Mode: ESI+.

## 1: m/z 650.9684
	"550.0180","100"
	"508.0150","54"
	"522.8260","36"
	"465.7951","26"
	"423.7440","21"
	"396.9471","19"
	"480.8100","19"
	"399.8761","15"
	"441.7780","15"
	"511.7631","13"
Likely inorganic or metal-containing ion. Eluted at 46.2 min.

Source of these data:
Organism: Homo sapiens
Acquired on: Orbitrap Eclipse
Method: MS/MS in quadrupole linear ion trap
Material: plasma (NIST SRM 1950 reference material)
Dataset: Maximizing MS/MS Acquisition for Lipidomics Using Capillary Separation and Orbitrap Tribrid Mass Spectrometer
Tags: lipidomics, nanoLC, tribrid instrument
